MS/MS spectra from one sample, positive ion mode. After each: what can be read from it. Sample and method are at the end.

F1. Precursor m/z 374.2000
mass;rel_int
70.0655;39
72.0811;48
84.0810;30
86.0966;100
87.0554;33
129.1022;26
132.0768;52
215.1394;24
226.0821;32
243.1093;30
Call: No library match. Formula: undetermined. Fragments with one fitting formula: 87.0554 C3H7N2O+, 86.0966 C5H12N+, 84.0810 C5H10N+, 72.0811 C4H10N+, 70.0655 C4H8N+. Often a marker: 86.0966 (leucine or isoleucine immonium), 84.0810 (lysine or pipecolate immonium), 70.0655 (proline immonium); isomers are possible. RT 0.7 min.

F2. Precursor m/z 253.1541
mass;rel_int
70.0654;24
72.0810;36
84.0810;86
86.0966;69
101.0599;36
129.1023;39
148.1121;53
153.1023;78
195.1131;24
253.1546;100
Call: Ion C13H21N2O3+, likely [M+H]+ of C13H20N2O3; structure open. RT 0.7 min.
Assigned peaks: 253.1546 = precursor | 195.1131 = C10H15N2O2+ (C3H6O lost) | 153.1023 = C8H13N2O+ (C5H8O2 lost) | 148.1121 = C10H14N+ (C3H7NO3 lost) | 129.1023 = C6H13N2O+ (C7H8O2 lost) | 101.0599 = C5H9O2+ (C8H12N2O lost) | 86.0966 = C5H12N+ (C8H9NO3 lost) | 84.0810 = C5H10N+ (C8H11NO3 lost) | 72.0810 = C4H10N+ (C9H11NO3 lost) | 70.0654 = C4H8N+ (C9H13NO3 lost)

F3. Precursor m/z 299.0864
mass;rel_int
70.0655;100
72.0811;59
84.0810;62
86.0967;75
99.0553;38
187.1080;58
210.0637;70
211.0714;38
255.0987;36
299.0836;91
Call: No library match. Candidate ion formulas, none certain: C12H15N2O7+ (score 0.75, explains 93%). If right, neutral C12H14N2O7, [M+H]+. Assuming C12H15N2O7+: fragments: 255.0987 C11H15N2O5+, 211.0714 C9H11N2O4+, 99.0553 C4H7N2O+, 84.0810 C5H10N+, 72.0811 C4H10N+, 70.0655 C4H8N+. RT 0.7 min.

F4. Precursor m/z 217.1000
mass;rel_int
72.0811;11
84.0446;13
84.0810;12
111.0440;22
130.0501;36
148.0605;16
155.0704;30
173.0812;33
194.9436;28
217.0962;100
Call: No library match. Formula: undetermined. Fragments with one fitting formula: 84.0810 C5H10N+, 84.0446 C4H6NO+, 72.0811 C4H10N+. Often a marker: 84.0810 (lysine or pipecolate immonium), 84.0446 (glutamate or glutamine fragment); isomers are possible. RT 0.7 min.

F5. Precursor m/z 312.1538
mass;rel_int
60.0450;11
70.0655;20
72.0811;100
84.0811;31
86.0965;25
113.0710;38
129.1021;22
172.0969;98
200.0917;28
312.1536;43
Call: Ion C12H23N3NaO5+, likely [M+Na]+ of C12H23N3O5; structure open. Class: Carboxylic acids and derivatives. Another ion of the same compound would help confirm this. RT 0.7 min.
Assigned peaks: 312.1536 = precursor | 200.0917 = C9H14NO4+ (C3H9N2NaO lost) | 172.0969 = C8H14NO3+ (C4H9N2NaO2 lost) | 129.1021 = C6H13N2O+ (C6H10NNaO4 lost) | 113.0710 = C5H9N2O+ (C7H14NNaO4 lost) | 86.0965 = C5H12N+ | 84.0811 = C5H10N+ | 72.0811 = C4H10N+ | 70.0655 = C4H8N+ | 60.0450 = C2H6NO+

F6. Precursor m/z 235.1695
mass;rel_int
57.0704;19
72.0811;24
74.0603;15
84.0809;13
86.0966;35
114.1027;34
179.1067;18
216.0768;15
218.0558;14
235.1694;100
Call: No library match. Formula: undetermined. Losses from the precursor: C4H8 to 179.1067. Fragments with one fitting formula: 86.0966 C5H12N+, 84.0809 C5H10N+, 72.0811 C4H10N+, 57.0704 C4H9+. Often a marker: 86.0966 (leucine or isoleucine immonium), 84.0809 (lysine or pipecolate immonium); isomers are possible. RT 0.7 min.

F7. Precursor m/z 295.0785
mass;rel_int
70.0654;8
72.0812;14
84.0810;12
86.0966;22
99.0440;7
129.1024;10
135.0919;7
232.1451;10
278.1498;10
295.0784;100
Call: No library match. Candidate ion formulas, none certain: C10H19N2O4S2+ (score 0.14, explains 78%). Fragments with one fitting formula: 86.0966 C5H12N+, 84.0810 C5H10N+, 72.0812 C4H10N+, 70.0654 C4H8N+. Often a marker: 86.0966 (leucine or isoleucine immonium), 84.0810 (lysine or pipecolate immonium), 70.0654 (proline immonium); isomers are possible. RT 0.7 min.

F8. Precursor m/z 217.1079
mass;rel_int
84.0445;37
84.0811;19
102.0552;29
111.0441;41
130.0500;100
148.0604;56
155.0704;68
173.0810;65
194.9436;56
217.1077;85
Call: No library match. Formula: undetermined. Fragments with one fitting formula: 84.0811 C5H10N+, 84.0445 C4H6NO+. Often a marker: 84.0811 (lysine or pipecolate immonium), 84.0445 (glutamate or glutamine fragment); isomers are possible. RT 0.8 min.

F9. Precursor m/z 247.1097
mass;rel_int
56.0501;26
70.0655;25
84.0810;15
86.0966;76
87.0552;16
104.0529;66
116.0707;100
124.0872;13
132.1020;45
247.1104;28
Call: [M+H]+ of C10H18N2O3S; a weak lead is Methionylproline, CSCCC(N)C(=O)N1CCCC1C(=O)O or something close to it. Class: Carboxylic acids and derivatives. RT 0.8 min.
Chance of each structure for C10H18N2O3S [M+H]+: 0.70 Methionylproline, CSCCC(N)C(=O)N1CCCC1C(=O)O | 0.30 not listed
Assigned peaks: 247.1104 = precursor | 132.1020 = C6H14NO2+ (C4H5NOS lost) | 116.0707 = C5H10NO2+ (C5H9NOS lost) | 104.0529 = C4H10NS+ (C6H9NO3 lost) | 87.0552 = C3H7N2O+ (C7H12O2S lost) | 86.0966 = C5H12N+ (C5H7NO3S lost) | 84.0810 = C5H10N+ (C5H9NO3S lost) | 70.0655 = C4H8N+ (C6H11NO3S lost) | 56.0501 = C3H6N+ (C7H13NO3S lost)

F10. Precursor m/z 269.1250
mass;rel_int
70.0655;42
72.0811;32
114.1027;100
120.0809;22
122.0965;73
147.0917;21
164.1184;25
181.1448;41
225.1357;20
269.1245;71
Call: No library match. Candidate ion formulas, none certain: C11H17N4O4+ (score 0.28, explains 87%). Losses from the precursor: CO2 to 225.1357. Fragments with one fitting formula: 147.0917 C9H11N2+, 122.0965 C8H12N+, 120.0809 C8H10N+, 72.0811 C4H10N+, 70.0655 C4H8N+. Often a marker: 120.0809 (phenylalanine immonium), 70.0655 (proline immonium); isomers are possible. RT 0.8 min.

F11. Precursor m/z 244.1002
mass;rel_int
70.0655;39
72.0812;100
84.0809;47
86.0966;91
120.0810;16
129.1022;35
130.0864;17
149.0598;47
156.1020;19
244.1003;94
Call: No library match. Candidate ion formulas, none certain: C11H18NO3S+ (score 0.58, explains 81%). If right, neutral C11H17NO3S, [M+H]+. Assuming C11H18NO3S+: main product ions: 156.1020 C8H14NO2+, 149.0598 C9H9O2+, 130.0864 C6H12NO2+, 120.0810 C8H10N+, 86.0966 C5H12N+, 84.0809 C5H10N+, 72.0812 C4H10N+, 70.0655 C4H8N+. RT 0.8 min.

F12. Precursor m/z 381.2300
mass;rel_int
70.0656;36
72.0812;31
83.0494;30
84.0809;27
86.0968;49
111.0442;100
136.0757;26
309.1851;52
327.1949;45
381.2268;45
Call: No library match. Formula: undetermined. Fragments with one fitting formula: 86.0968 C5H12N+, 84.0809 C5H10N+, 72.0812 C4H10N+, 70.0656 C4H8N+. Often a marker: 86.0968 (leucine or isoleucine immonium), 84.0809 (lysine or pipecolate immonium), 70.0656 (proline immonium); isomers are possible. RT 0.8 min.

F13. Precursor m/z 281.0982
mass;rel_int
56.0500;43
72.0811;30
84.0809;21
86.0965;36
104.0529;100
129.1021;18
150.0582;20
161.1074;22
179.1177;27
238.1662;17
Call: [M+H]+ of C10H20N2O3S2; probably H-met-met-oh, CSCCC(N)C(=O)NC(CCSC)C(=O)O or a near isomer. Class: Carboxylic acids and derivatives. RT 0.8 min.
Chance of each structure for C10H20N2O3S2 [M+H]+: 0.73 H-met-met-oh, CSCCC(N)C(=O)NC(CCSC)C(=O)O | 0.03 CSCCC(N)C(=O)OC(=O)C(N)CCSC | 0.24 not listed
Assigned peaks: 179.1177 = C10H15N2O+ (H6O2S2 lost) | 161.1074 = C10H13N2+ (H8O3S2 lost) | 150.0582 = C5H12NO2S+ (C5H9NOS lost) | 129.1021 = C6H13N2O+ (C4H8O2S2 lost) | 104.0529 = C4H10NS+ (C6H11NO3S lost) | 86.0965 = C5H12N+ (C5H9NO3S2 lost) | 84.0809 = C5H10N+ (C5H11NO3S2 lost) | 72.0811 = C4H10N+ | 56.0500 = C3H6N+

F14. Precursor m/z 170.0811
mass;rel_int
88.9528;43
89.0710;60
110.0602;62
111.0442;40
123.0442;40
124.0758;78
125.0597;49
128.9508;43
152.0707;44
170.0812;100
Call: Ion C8H12NO3+, likely [M+H]+ of C8H11NO3; structure open. RT 0.8 min.
Chance of each structure for C8H11NO3 [M+H]+: 0.04 Norepinephrine, NCC(O)c1ccc(O)c(O)c1 | 0.04 2-[(3R)-2,5-dioxopyrrolidin-3-yl]-2-methylpropanal, CC(C)(C=O)C1CC(=O)NC1=O | 0.03 3a,6a-dimethyl-4,6-dihydro-3H-furo[2,3-b]pyrrole-2,5-dione, CC12CC(=O)NC1(C)OC(=O)C2 | 0.89 not listed
Assigned peaks: 170.0812 = precursor | 152.0707 = C8H10NO2+ (H2O lost) | 125.0597 = C7H9O2+ (CH3NO lost) | 124.0758 = C7H10NO+ (CH2O2 lost) | 123.0442 = C7H7O2+ (CH5NO lost) | 111.0442 = C6H7O2+ (C2H5NO lost) | 110.0602 = C6H8NO+ (C2H4O2 lost)

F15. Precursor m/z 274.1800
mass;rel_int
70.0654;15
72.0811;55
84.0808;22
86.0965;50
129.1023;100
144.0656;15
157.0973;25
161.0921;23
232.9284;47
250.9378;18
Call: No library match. Formula: undetermined. Fragments with one fitting formula: 86.0965 C5H12N+, 84.0808 C5H10N+, 72.0811 C4H10N+, 70.0654 C4H8N+. Often a marker: 86.0965 (leucine or isoleucine immonium), 84.0808 (lysine or pipecolate immonium); isomers are possible. RT 0.8 min.

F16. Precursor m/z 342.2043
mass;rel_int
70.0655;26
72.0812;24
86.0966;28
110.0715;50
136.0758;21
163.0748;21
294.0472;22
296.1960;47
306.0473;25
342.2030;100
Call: Ion formula probably C16H28N3O5+. A better scan would help confirm this. RT 0.8 min.
Chance of each structure for C16H27N3O5 [M+H]+: 0.11 O=C(CC(O)CCCCCCCO)NC(Cc1cnc[nH]1)C(=O)O (in silico) | 0.89 not listed
Assigned peaks: 342.2030 = precursor | 296.1960 = C15H26N3O3+ (CH2O2 lost) | 163.0748 = C10H11O2+ (C6H17N3O3 lost) | 136.0758 = C8H10NO+ | 110.0715 = C5H8N3+ | 86.0966 = C5H12N+ | 72.0812 = C4H10N+ | 70.0655 = C4H8N+

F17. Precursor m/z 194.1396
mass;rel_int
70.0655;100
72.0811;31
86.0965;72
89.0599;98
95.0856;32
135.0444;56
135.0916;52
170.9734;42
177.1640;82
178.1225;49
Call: Composition C9H16N5+; not identified further. A better scan would help confirm this. RT 0.8 min.
Assigned peaks: 178.1225 = C9H14N4+• | 135.0916 = C8H11N2+ (CH5N3 lost) | 86.0965 = C5H12N+ (C4H4N4 lost) | 72.0811 = C4H10N+ (C5H6N4 lost) | 70.0655 = C4H8N+ (C5H8N4 lost)

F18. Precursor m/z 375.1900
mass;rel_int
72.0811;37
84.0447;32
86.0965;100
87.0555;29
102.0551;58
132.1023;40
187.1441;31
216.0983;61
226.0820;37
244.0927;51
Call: [M+H]+ of C15H26N4O7; a weak lead is Asn-Glu-Ile, CCC(C)C(NC(=O)C(CCC(=O)O)NC(=O)C(N)CC(N)=O)C(=O)O or something close to it. Class: Polypeptides. RT 0.8 min.
Chance of each structure for C15H26N4O7 [M+H]+: 0.34 Asn-Glu-Ile, CCC(C)C(NC(=O)C(CCC(=O)O)NC(=O)C(N)CC(N)=O)C(=O)O | 0.03 Asn-Glu-Leu, CC(C)CC(NC(=O)C(CCC(=O)O)NC(=O)C(N)CC(N)=O)C(=O)O | 0.63 not listed
Assigned peaks: 244.0927 = C9H14N3O5+ (C6H13NO2 lost) | 226.0820 = C9H12N3O4+ (C6H15NO3 lost) | 216.0983 = C8H14N3O4+ (C7H13NO3 lost) | 187.1441 = C9H19N2O2+ (C6H8N2O5 lost) | 132.1023 = C6H14NO2+ | 102.0551 = C4H8NO2+ | 87.0555 = C3H7N2O+ | 86.0965 = C5H12N+ | 84.0447 = C4H6NO+ | 72.0811 = C4H10N+

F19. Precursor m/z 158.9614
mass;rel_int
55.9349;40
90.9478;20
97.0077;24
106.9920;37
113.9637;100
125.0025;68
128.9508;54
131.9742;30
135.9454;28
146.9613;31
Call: Reads as inorganic or metal-containing ion. RT 0.9 min.

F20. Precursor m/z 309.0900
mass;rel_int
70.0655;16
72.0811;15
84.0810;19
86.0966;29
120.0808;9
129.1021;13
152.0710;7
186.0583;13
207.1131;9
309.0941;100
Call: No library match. Candidate ion formulas, none certain: C14H17N2O4S+ (score 0.56, explains 97%). If right, neutral C14H16N2O4S, [M+H]+. Assuming C14H17N2O4S+: peaks explained: 207.1131 C11H15N2O2+, 186.0583 C8H12NO2S+, 152.0710 C8H10NO2+, 129.1021 C6H13N2O+, 120.0808 C8H10N+, 86.0966 C5H12N+, 84.0810 C5H10N+, 72.0811 C4H10N+, 70.0655 C4H8N+. RT 0.9 min.

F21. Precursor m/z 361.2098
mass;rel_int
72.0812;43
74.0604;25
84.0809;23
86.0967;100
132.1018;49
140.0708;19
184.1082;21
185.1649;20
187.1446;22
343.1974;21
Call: [M+H]+ of C15H28N4O6; a weak lead is Gln-Thr-Leu, CC(C)CC(NC(=O)C(NC(=O)C(N)CCC(N)=O)C(C)O)C(=O)O or something close to it. RT 0.9 min.
Chance of each structure for C15H28N4O6 [M+H]+: 0.30 Gln-Thr-Leu, CC(C)CC(NC(=O)C(NC(=O)C(N)CCC(N)=O)C(C)O)C(=O)O | 0.11 Gln-Thr-Ile, CCC(C)C(NC(=O)C(NC(=O)C(N)CCC(N)=O)C(C)O)C(=O)O | 0.59 not listed
Assigned peaks: 343.1974 = C15H27N4O5+ (H2O lost) | 187.1446 = C9H19N2O2+ (C6H10N2O4 lost) | 185.1649 = C10H21N2O+ (C5H8N2O5 lost) | 184.1082 = C8H14N3O2+ (C7H15NO4 lost) | 140.0708 = C7H10NO2+ | 132.1018 = C6H14NO2+ | 86.0967 = C5H12N+ | 84.0809 = C5H10N+ | 74.0604 = C3H8NO+ | 72.0812 = C4H10N+

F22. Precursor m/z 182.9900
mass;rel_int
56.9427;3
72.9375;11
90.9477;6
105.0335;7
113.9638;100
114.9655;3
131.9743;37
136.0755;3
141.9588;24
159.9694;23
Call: Reads as inorganic or metal-containing ion. RT 0.9 min.

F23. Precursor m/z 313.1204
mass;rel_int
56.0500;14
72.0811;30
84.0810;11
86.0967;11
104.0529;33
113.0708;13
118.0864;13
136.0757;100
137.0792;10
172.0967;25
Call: [M+H]+ of C14H20N2O4S; a weak lead is Methionyl-tyrosine, CSCCC(N)C(=O)NC(Cc1ccc(O)cc1)C(=O)O or something close to it. Class: Carboxylic acids and derivatives. RT 0.9 min.
Chance of each structure for C14H20N2O4S [M+H]+: 0.58 Methionyl-tyrosine, CSCCC(N)C(=O)NC(Cc1ccc(O)cc1)C(=O)O | 0.42 not listed
Assigned peaks: 172.0967 = C8H14NO3+ (C6H7NOS lost) | 136.0757 = C8H10NO+ (C6H11NO3S lost) | 118.0864 = C5H12NO2+ (C9H9NO2S lost) | 113.0708 = C5H9N2O+ | 104.0529 = C4H10NS+ | 86.0967 = C5H12N+ | 84.0810 = C5H10N+ | 72.0811 = C4H10N+ | 56.0500 = C3H6N+

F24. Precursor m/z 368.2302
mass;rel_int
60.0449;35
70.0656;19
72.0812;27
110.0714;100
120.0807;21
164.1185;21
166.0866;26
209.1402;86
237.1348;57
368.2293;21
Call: Ion C17H30N5O4+, likely [M+H]+ of C17H29N5O4; structure open. RT 0.9 min.
Chance of each structure for C17H29N5O4 [M+H]+: 0.06 CC(C)CC(NC(=O)C(NC(=O)C(N)Cc1cnc[nH]1)C(C)C)C(=O)O | 0.05 CCC(C)C(NC(=O)C(NC(=O)C(N)Cc1cnc[nH]1)C(C)C)C(=O)O | 0.89 not listed
Assigned peaks: 368.2293 = precursor | 237.1348 = C11H17N4O2+ (C6H13NO2 lost) | 209.1402 = C10H17N4O+ (C7H13NO3 lost) | 166.0866 = C9H12NO2+ | 164.1185 = C9H14N3+ | 120.0807 = C8H10N+ | 110.0714 = C5H8N3+ | 72.0812 = C4H10N+ | 70.0656 = C4H8N+ | 60.0449 = C2H6NO+

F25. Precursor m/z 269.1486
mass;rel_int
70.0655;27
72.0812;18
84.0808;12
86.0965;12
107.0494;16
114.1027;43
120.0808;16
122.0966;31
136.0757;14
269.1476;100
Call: Ion formula probably C11H22N2NaO4+. Another ion of the same compound would help confirm this. RT 0.9 min.
Assigned peaks: 269.1476 = precursor | 136.0757 = C8H10NO+ (C3H12NNaO3 lost) | 122.0966 = C8H12N+ (C3H10NNaO4 lost) | 120.0808 = C8H10N+ (C3H12NNaO4 lost) | 107.0494 = C7H7O+ (C4H15N2NaO3 lost) | 86.0965 = C5H12N+ (C6H10NNaO4 lost) | 84.0808 = C5H10N+ (C6H12NNaO4 lost) | 72.0812 = C4H10N+ (C7H12NNaO4 lost) | 70.0655 = C4H8N+ (C7H14NNaO4 lost)

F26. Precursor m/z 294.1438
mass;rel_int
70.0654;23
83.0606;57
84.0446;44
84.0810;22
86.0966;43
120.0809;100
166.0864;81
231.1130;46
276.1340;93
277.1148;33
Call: [M+H]+ of C14H19N3O4; a weak lead is Gln-Phe, NC(=O)CCC(N)C(=O)NC(Cc1ccccc1)C(=O)O or something close to it. Class: Carboxylic acids and derivatives. RT 0.9 min.
Chance of each structure for C14H19N3O4 [M+H]+: 0.67 Gln-Phe, NC(=O)CCC(N)C(=O)NC(Cc1ccccc1)C(=O)O | 0.33 not listed
Assigned peaks: 276.1340 = C14H18N3O3+ (H2O lost) | 231.1130 = C13H15N2O2+ (CH5NO2 lost) | 166.0864 = C9H12NO2+ (C5H8N2O2 lost) | 120.0809 = C8H10N+ (C6H10N2O4 lost) | 86.0966 = C5H12N+ | 84.0810 = C5H10N+ | 84.0446 = C4H6NO+ | 83.0606 = C4H7N2+ | 70.0654 = C4H8N+

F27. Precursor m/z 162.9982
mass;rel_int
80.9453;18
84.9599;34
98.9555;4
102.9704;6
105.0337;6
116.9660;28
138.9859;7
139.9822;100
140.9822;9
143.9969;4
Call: Reads as inorganic or metal-containing ion. RT 0.9 min.

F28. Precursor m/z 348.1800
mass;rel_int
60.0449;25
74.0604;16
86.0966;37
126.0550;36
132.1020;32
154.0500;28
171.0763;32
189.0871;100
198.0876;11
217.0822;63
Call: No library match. Formula: undetermined. Fragments with one fitting formula: 171.0763 C7H11N2O3+, 86.0966 C5H12N+, 74.0604 C3H8NO+, 60.0449 C2H6NO+. Often a marker: 86.0966 (leucine or isoleucine immonium); isomers are possible. RT 0.9 min.

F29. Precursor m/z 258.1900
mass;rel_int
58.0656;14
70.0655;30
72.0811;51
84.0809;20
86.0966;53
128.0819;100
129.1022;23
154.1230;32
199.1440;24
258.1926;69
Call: Ion formula probably C11H24N5O2+. RT 0.9 min.
Assigned peaks: 258.1926 = precursor | 199.1440 = C10H19N2O2+ (CH5N3 lost) | 154.1230 = C9H16NO+ (C2H8N4O lost) | 129.1022 = C6H13N2O+ (C5H11N3O lost) | 128.0819 = C5H10N3O+ (C6H14N2O lost) | 86.0966 = C5H12N+ (C6H12N4O2 lost) | 84.0809 = C5H10N+ (C6H14N4O2 lost) | 72.0811 = C4H10N+ (C7H14N4O2 lost) | 70.0655 = C4H8N+ (C7H16N4O2 lost) | 58.0656 = C3H8N+

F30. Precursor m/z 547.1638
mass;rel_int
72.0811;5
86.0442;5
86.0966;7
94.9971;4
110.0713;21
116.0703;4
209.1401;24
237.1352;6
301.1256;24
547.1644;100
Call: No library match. Formula: undetermined. Fragments with one fitting formula: 116.0703 C5H10NO2+, 86.0966 C5H12N+, 72.0811 C4H10N+. Often a marker: 86.0966 (leucine or isoleucine immonium); isomers are possible. RT 0.9 min.

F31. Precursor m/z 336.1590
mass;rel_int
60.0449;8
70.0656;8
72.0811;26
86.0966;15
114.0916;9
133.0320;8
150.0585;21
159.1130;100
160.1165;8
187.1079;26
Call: [M+H]+ of C13H25N3O5S; a weak lead is Ser-Val-Met, CSCCC(NC(=O)C(NC(=O)C(N)CO)C(C)C)C(=O)O or something close to it. RT 0.9 min.
Chance of each structure for C13H25N3O5S [M+H]+: 0.64 Ser-Val-Met, CSCCC(NC(=O)C(NC(=O)C(N)CO)C(C)C)C(=O)O | 0.36 not listed
Assigned peaks: 187.1079 = C8H15N2O3+ (C5H11NO2S lost) | 159.1130 = C7H15N2O2+ (C6H11NO3S lost) | 150.0585 = C5H12NO2S+ (C8H14N2O3 lost) | 133.0320 = C5H9O2S+ | 114.0916 = C6H12NO+ | 86.0966 = C5H12N+ | 72.0811 = C4H10N+ | 70.0656 = C4H8N+ | 60.0449 = C2H6NO+

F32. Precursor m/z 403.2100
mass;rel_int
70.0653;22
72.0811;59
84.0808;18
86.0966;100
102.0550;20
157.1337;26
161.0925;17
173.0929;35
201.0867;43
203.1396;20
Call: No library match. Formula: undetermined. Fragments with one fitting formula: 102.0550 C4H8NO2+, 86.0966 C5H12N+, 84.0808 C5H10N+, 72.0811 C4H10N+, 70.0653 C4H8N+. Often a marker: 86.0966 (leucine or isoleucine immonium), 84.0808 (lysine or pipecolate immonium), 70.0653 (proline immonium); isomers are possible. RT 0.9 min.

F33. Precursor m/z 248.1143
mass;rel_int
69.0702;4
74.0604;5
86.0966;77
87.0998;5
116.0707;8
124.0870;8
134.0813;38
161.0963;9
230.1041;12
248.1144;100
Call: Ion C11H14N5O2+, likely [M+H]+ of C11H13N5O2; structure open. RT 0.9 min.

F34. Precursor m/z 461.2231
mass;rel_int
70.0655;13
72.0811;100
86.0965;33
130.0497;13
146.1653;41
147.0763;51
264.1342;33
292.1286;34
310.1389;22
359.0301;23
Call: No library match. Formula: undetermined. Fragments with one fitting formula: 147.0763 C5H11N2O3+, 146.1653 C7H20N3+, 130.0497 C5H8NO3+, 86.0965 C5H12N+, 72.0811 C4H10N+, 70.0655 C4H8N+. Often a marker: 86.0965 (leucine or isoleucine immonium); isomers are possible. RT 0.9 min.

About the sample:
Species: Rattus norvegicus
Mass spectrometer: Q Exactive
Study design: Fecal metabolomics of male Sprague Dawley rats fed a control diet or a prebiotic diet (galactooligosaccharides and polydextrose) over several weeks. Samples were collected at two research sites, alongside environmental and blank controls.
Sample: material: feces
Project: ONR RatStudy
Accession: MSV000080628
